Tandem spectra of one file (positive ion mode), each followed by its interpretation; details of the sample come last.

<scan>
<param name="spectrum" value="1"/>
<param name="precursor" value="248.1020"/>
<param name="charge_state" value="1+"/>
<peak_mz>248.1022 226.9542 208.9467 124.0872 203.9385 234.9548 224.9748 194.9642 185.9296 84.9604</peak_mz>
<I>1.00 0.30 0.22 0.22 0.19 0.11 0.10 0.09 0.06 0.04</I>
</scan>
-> Composition C12H14N3O3+; not identified further. A better scan would help confirm this. RT 0.4 min.

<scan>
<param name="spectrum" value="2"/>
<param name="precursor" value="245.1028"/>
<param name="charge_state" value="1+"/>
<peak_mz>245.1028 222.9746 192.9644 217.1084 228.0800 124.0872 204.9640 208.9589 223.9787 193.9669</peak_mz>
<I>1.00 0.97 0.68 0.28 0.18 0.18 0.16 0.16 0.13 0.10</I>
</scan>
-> Ion formula probably C11H17O6+. A better scan would help confirm this. Much of the strong signal is not assigned to this ion. RT 0.4 min.

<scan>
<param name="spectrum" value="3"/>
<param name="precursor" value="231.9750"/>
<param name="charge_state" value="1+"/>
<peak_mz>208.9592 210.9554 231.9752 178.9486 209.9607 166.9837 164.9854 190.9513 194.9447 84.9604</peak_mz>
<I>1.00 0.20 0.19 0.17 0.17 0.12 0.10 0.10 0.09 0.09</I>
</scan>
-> Reads as inorganic or metal-containing ion. RT 0.4 min.

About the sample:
Acquired on: Q Exactive
Method: C18 RP-UHPLC, positive mode, Q Exactive
Run type: blank
Data set: ONR HumanStudy
MassIVE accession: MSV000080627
